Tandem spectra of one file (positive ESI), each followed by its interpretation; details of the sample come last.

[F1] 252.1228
252.1228 100 C13H18NO4+ precursor
225.0957 4
224.0915 75 C11H14NO4+ loss of C2H4
210.0752 2
196.0604 74 C9H10NO4+ loss of C4H8
178.0507 3
105.0335 9 C7H5O+
82.9452 2
80.9479 34
59.0495 9 C3H7O+
Interpretation: Likely CCOC(=O)c1cc(C(=O)OCC)c(C)nc1C (C13H17NO4, [M+H]+). It comes off at 3.6 min.
Chance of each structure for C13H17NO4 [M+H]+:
  CCOC(=O)c1cc(C(=O)OCC)c(C)nc1C, p=73%
  none of these, p=27%

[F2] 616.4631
233.1744 4 C12H25O4+
175.1328 15 C9H19O3+
117.0909 40 C6H13O2+
115.0753 4
59.0496 100 C3H7O+
57.0340 8 C3H5O+
Interpretation: Likely PPG (10), CC(O)COC(C)COC(C)COC(C)COC(C)COC(C)COC(C)COC(C)COC(C)COC(C)CO (C30H62O11, [M+NH4]+). Likely class: Organooxygen compounds. It comes off at 3.7 min.
Chance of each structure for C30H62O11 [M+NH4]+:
  PPG (10), CC(O)COC(C)COC(C)COC(C)COC(C)COC(C)COC(C)COC(C)COC(C)COC(C)CO, p=81%
  CC(O)COC(C)COC(C)COC(C)COC(C)COCC(C)OCC(C)OCC(C)OCC(C)OCC(C)O, p=6%
  none of these, p=13%

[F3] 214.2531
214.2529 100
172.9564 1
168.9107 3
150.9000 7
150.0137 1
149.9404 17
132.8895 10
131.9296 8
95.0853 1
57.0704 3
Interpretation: Ion formula probably C14H32N+. It comes off at 3.7 min.

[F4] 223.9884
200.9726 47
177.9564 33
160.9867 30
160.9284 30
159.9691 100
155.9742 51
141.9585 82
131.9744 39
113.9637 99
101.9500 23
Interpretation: Likely inorganic or metal-containing ion. It comes off at 3.7 min.

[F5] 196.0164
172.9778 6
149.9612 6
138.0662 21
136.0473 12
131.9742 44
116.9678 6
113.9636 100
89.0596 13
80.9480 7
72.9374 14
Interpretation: Likely inorganic or metal-containing ion. It comes off at 3.8 min.

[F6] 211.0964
150.0637 6
149.0598 100 C9H9O2+ loss of C2H6O2
147.9895 8
129.9794 4
106.0368 4
105.0335 55 C7H5O+
88.9526 19
80.9480 9
Interpretation: [M+H]+ of C11H14O4; best candidate, uncertain: 2-(2-Hydroxyethoxy)ethyl benzoate, O=C(OCCOCCO)c1ccccc1. Likely class: Benzene and substituted derivatives. It comes off at 3.9 min.
Chance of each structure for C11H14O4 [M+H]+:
  2-(2-Hydroxyethoxy)ethyl benzoate, O=C(OCCOCCO)c1ccccc1, p=63%
  none of these, p=37%

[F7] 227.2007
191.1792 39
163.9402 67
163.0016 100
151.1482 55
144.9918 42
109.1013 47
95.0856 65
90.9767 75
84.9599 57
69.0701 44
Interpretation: C14H27O2+; most likely C14H26O2 as [M+H]+. No structure assigned. Much of the strong signal is not assigned to this ion. It comes off at 3.9 min.

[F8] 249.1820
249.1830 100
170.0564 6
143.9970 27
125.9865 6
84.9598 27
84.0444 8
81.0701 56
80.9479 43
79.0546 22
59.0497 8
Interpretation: The ion is C14H26NaO2+. Another ion of the same compound would help confirm this. It comes off at 3.9 min.

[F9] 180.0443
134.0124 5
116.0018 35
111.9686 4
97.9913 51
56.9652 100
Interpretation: Probably not a sample metabolite as such: calcium adduct ion, CaC6H10N3O+. It comes off at 3.9 min.

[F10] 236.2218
219.1963 31 C12H27O3+ loss of NH3
195.0875 39
179.1067 26
172.9776 38
145.1222 15
107.0702 33 C4H11O3+
101.0961 31 C6H13O+
89.0598 100
57.0703 71 C4H9+
55.0548 15 C4H7+
Interpretation: Likely 1-[2-(2-butoxyethoxy)ethoxy]butane, CCCCOCCOCCOCCCC (C12H26O3, [M+NH4]+). It comes off at 4.1 min.
Chance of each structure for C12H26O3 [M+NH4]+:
  1-[2-(2-butoxyethoxy)ethoxy]butane, CCCCOCCOCCOCCCC, p=72%
  none of these, p=28%

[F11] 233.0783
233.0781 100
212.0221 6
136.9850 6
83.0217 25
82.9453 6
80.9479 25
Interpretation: Ion formula probably C11H14NaO4+. It comes off at 4.1 min.

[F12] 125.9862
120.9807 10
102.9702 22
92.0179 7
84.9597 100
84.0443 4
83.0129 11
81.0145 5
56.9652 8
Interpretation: Probably not a sample metabolite as such: calcium adduct ion, CaC3H4NO2+. It comes off at 4.1 min.

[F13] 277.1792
277.1787 4 C17H25O3+ precursor
222.1206 4
221.1174 41 C13H17O3+ loss of C4H8
213.9231 8
203.1063 18 C13H15O2+ loss of C4H10O
165.0546 100 C9H9O3+
148.0474 8
147.0441 72 C9H7O2+ coumaroyl acylium
80.9478 3
57.0703 46 C4H9+
Interpretation: Likely 3,5-Di-tert-butyl-4-hydroxycinnamic acid, (E)-, CC(C)(C)c1cc(C=CC(=O)O)cc(C(C)(C)C)c1O (C17H24O3, [M+H]+). It comes off at 4.1 min.
Chance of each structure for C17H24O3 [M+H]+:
  3,5-Di-tert-butyl-4-hydroxycinnamic acid, (E)-, CC(C)(C)c1cc(C=CC(=O)O)cc(C(C)(C)C)c1O, p=71%
  6,8-ditert-butyl-2-hydroxy-2,3-dihydrochromen-4-one, CC(C)(C)c1cc2c(c(C(C)(C)C)c1)OC(O)CC2=O, p=4%
  none of these, p=25%

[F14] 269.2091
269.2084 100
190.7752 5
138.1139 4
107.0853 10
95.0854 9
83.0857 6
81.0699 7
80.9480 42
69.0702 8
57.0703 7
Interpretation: No formula scored well. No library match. It comes off at 4.2 min.

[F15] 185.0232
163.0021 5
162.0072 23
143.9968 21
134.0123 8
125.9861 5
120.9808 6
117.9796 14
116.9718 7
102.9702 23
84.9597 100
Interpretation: Probably not a sample metabolite as such: calcium adduct ion, CaC5H9N2O3+. It comes off at 4.2 min.

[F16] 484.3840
467.3572 19 C24H51O8+ loss of NH3
327.1997 16 C14H31O8+
177.1119 17 C8H17O4+
133.0858 64 C6H13O3+
89.0597 100 C4H9O2+
85.1012 50 C6H13+
82.9451 6
80.9480 17
71.0858 39 C5H11+
57.0703 33 C4H9+
Interpretation: Tentatively CCCCCCCCCCOCCOCCOCCOCCOCCOCCOCCO or a related isomer (C24H50O8, [M+NH4]+). It comes off at 4.2 min.
Chance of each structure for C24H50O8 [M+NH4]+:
  CCCCCCCCCCOCCOCCOCCOCCOCCOCCOCCO, p=66%
  none of these, p=34%

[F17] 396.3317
379.3091 64
239.1487 33 C10H23O6+
177.1121 15 C8H17O4+
133.0861 69 C6H13O3+
89.0598 100 C4H9O2+
85.1013 47 C6H13+
82.9449 8
80.9480 18
71.0858 35 C5H11+
57.0704 28 C4H9+
Interpretation: Tentatively 2-[2-[2-[2-(2-decoxyethoxy)ethoxy]ethoxy]ethoxy]ethanol, CCCCCCCCCCOCCOCCOCCOCCOCCO or a related isomer (C20H42O6, [M+NH4]+). It comes off at 4.2 min.
Chance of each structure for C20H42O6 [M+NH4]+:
  2-[2-[2-[2-(2-decoxyethoxy)ethoxy]ethoxy]ethoxy]ethanol, CCCCCCCCCCOCCOCCOCCOCCOCCO, p=51%
  CCCCC(C)CCCCOCCOCCOCCOCCOCCO, p=6%
  CCCCCCC(C)CCOCCOCCOCCOCCOCCO, p=5%
  CC(C)CCCCCCCOCCOCCOCCOCCOCCO, p=4%
  CCCCCC(C)CCCOCCOCCOCCOCCOCCO, p=4%
  none of these, p=30%

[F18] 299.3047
299.3062 8 C18H39N2O+ precursor
283.2827 18
282.2788 100 C18H36NO+ loss of NH3
258.2788 4
89.0597 3
80.9480 11
Interpretation: C18H39N2O+; most likely C18H38N2O as [M+H]+. No structure assigned. It comes off at 4.2 min.
Chance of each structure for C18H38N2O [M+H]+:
  N-(2-aminoethyl)hexadecanamide, CCCCCCCCCCCCCCCC(=O)NCCN, p=27%
  CCCCCCCCCCCCCCC(=O)NCCCN (in silico), p=8%
  none of these, p=65%

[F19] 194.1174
194.1175 100 C11H16NO2+ precursor
139.1120 3 C9H15O+ loss of C2HNO
138.0661 9
136.0475 3
135.0440 52 C8H7O2+ loss of C3H9N
116.9680 2
107.0489 2
89.0598 3
58.0655 14 C3H8N+
Interpretation: [M]+ of C11H16NO2; best candidate, uncertain: (4-carboxyphenyl)methyl-trimethylazanium, C[N+](C)(C)Cc1ccc(C(=O)O)cc1. It comes off at 4.2 min.
Chance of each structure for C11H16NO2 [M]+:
  (4-carboxyphenyl)methyl-trimethylazanium, C[N+](C)(C)Cc1ccc(C(=O)O)cc1, p=56%
  (3-carboxyphenyl)methyl-trimethylazanium, C[N+](C)(C)Cc1cccc(C(=O)O)c1, p=6%
  none of these, p=38%

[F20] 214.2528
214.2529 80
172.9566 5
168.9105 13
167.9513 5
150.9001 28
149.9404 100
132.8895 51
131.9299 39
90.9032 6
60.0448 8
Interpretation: Ion formula probably C14H32N+. Much of the strong signal is not assigned to this ion. It comes off at 4.3 min.

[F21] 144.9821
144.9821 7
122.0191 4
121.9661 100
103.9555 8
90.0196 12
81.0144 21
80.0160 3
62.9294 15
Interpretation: Likely inorganic or metal-containing ion. It comes off at 4.3 min.

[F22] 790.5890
175.1329 12 C9H19O3+
117.0910 41 C6H13O2+
59.0495 100 C3H7O+
57.0340 3
Interpretation: Likely CC(O)COC(C)COC(C)COC(C)COC(C)COC(C)COC(C)COC(C)COC(C)COC(C)COC(C)COC(C)COC(C)CO (C39H80O14, [M+NH4]+). It comes off at 4.3 min.
Chance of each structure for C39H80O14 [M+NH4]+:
  CC(O)COC(C)COC(C)COC(C)COC(C)COC(C)COC(C)COC(C)COC(C)COC(C)COC(C)COC(C)COC(C)CO, p=77%
  none of these, p=23%

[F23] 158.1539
158.1540 100 C9H20NO+ precursor
146.9616 4
128.9506 7
125.0028 4
117.9596 4
102.0913 38 C5H12NO+ loss of C4H8
90.9768 7
76.9282 4
57.0703 10 C4H9+
55.9349 4
Interpretation: Ion formula probably C9H20NO+. This spectrum alone may not be enough to confirm it. It comes off at 4.3 min.
Chance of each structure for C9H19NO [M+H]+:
  3-methyl-N-(2-methylpropyl)butanamide, CC(C)CNC(=O)CC(C)C, p=4%
  N-(2-methylpropyl)pentanamide, CCCCC(=O)NCC(C)C, p=4%
  N,N-dibutylformamide, CCCCN(C=O)CCCC, p=3%
  none of these, p=89%

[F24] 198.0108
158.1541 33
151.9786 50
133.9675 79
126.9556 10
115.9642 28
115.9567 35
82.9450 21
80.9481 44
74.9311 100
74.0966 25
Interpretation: Likely inorganic or metal-containing ion. It comes off at 4.3 min.

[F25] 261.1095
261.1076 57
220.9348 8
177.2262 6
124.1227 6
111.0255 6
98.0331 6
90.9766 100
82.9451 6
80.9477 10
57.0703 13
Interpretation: Likely inorganic or metal-containing ion. It comes off at 4.3 min.

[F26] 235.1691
235.1691 100 C15H23O2+ precursor
195.0878 4
180.1105 2
179.1065 28 C11H15O2+ loss of C4H8
170.9576 1
152.9466 1
123.0438 1 C7H7O2+
57.0703 16 C4H9+
Interpretation: Likely 3,5-Ditert-butyl-4-hydroxybenzaldehyde, CC(C)(C)c1cc(C=O)cc(C(C)(C)C)c1O (C15H22O2, [M+H]+). It comes off at 4.4 min.
Chance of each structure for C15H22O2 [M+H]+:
  3,5-Ditert-butyl-4-hydroxybenzaldehyde, CC(C)(C)c1cc(C=O)cc(C(C)(C)C)c1O, p=87%
  3,5-Di-tert-butylsalicylaldehyde, CC(C)(C)c1cc(C=O)c(O)c(C(C)(C)C)c1, p=6%
  none of these, p=7%

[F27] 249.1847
249.1846 100 C16H25O2+ precursor
194.1262 5
193.1224 53 C12H17O2+ loss of C4H8
143.9967 5
137.0600 13 C8H9O2+
115.0751 4 C6H11O2+
84.9598 5
81.0701 12 C6H9+
80.9481 14
57.0704 13 C4H9+
Interpretation: [M+H]+ of C16H24O2; best candidate, uncertain: 3',5'-Bis(tert-butyl)-4'-hydroxyacetophenone, CC(=O)c1cc(C(C)(C)C)c(O)c(C(C)(C)C)c1. It comes off at 4.4 min.
Chance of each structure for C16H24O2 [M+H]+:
  3',5'-Bis(tert-butyl)-4'-hydroxyacetophenone, CC(=O)c1cc(C(C)(C)C)c(O)c(C(C)(C)C)c1, p=53%
  none of these, p=47%

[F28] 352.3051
335.2782 35 C18H39O5+ loss of NH3
195.1224 17 C8H19O5+
133.0858 33
90.9765 28
89.0597 100
85.1013 27 C6H13+
82.9449 16
80.9480 62
71.0858 14 C5H11+
57.0702 14 C4H9+
Interpretation: Tentatively 2-[2-[2-(2-decoxyethoxy)ethoxy]ethoxy]ethanol, CCCCCCCCCCOCCOCCOCCOCCO or a related isomer (C18H38O5, [M+NH4]+). It comes off at 4.4 min.
Chance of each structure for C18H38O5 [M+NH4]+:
  2-[2-[2-(2-decoxyethoxy)ethoxy]ethoxy]ethanol, CCCCCCCCCCOCCOCCOCCOCCO, p=61%
  2-[2-[2-[2-(8-methylnonoxy)ethoxy]ethoxy]ethoxy]ethanol, CC(C)CCCCCCCOCCOCCOCCOCCO, p=7%
  none of these, p=32%

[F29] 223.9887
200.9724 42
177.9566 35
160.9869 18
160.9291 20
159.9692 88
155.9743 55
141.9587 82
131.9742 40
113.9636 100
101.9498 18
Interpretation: Likely inorganic or metal-containing ion. It comes off at 4.4 min.

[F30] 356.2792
227.1278 100 C12H19O4+
220.9345 13
165.0911 36 C10H13O2+
133.0860 9
121.0651 45 C8H9O+
90.9768 26
89.0598 33
82.9450 9
80.9482 27
57.0703 44 C4H9+
Interpretation: Likely CC(C)(C)CC(C)(C)c1ccc(OCCOCCOCCO)cc1 (C20H34O4, [M+NH4]+). It comes off at 4.5 min.
Chance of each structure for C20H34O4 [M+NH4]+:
  CC(C)(C)CC(C)(C)c1ccc(OCCOCCOCCO)cc1, p=71%
  none of these, p=29%

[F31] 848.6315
175.1333 13 C9H19O3+
117.0912 34 C6H13O2+
115.0753 3
59.0496 100 C3H7O+
57.0341 4 C3H5O+
Interpretation: Likely CC(O)COC(C)COC(C)COC(C)COC(C)COC(C)COC(C)COC(C)COC(C)COC(C)COC(C)COC(C)COC(C)COC(C)CO (C42H86O15, [M+NH4]+). Likely class: Organooxygen compounds. It comes off at 4.5 min.
Chance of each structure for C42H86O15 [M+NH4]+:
  CC(O)COC(C)COC(C)COC(C)COC(C)COC(C)COC(C)COC(C)COC(C)COC(C)COC(C)COC(C)COC(C)COC(C)CO, p=79%
  none of these, p=21%

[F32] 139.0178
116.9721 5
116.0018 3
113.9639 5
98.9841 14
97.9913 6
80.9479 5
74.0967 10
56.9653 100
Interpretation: Likely inorganic or metal-containing ion. It comes off at 4.5 min.

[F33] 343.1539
164.0789 11
163.0755 100 C10H11O2+
106.0370 3
105.0335 71 C7H5O+
80.9480 3
Interpretation: [M+H]+ of C20H22O5; probably Di(propylene glycol) dibenzoate, CC(COCC(C)OC(=O)c1ccccc1)OC(=O)c1ccccc1 or a near isomer. It comes off at 4.5 min.
Chance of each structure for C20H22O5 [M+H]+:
  Di(propylene glycol) dibenzoate, CC(COCC(C)OC(=O)c1ccccc1)OC(=O)c1ccccc1, p=31%
  2-(2-benzoyloxypropoxy)propyl benzoate, CC(COC(=O)c1ccccc1)OCC(C)OC(=O)c1ccccc1, p=11%
  3-(3-benzoyloxypropoxy)propyl benzoate, O=C(OCCCOCCCOC(=O)c1ccccc1)c1ccccc1, p=10%
  2-(1-benzoyloxypropan-2-yloxy)propyl benzoate, CC(COC(=O)c1ccccc1)OC(C)COC(=O)c1ccccc1, p=9%
  none of these, p=39%

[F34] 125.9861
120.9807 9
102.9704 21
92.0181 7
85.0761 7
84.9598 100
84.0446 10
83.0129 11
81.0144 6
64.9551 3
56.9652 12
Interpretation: Likely inorganic or metal-containing ion. It comes off at 4.5 min.

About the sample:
MS platform: Q Exactive
Method: C18 UHPLC, Q Exactive, positive mode
Run type: blank
Data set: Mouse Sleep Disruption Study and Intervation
Tags: Sleep Disruption
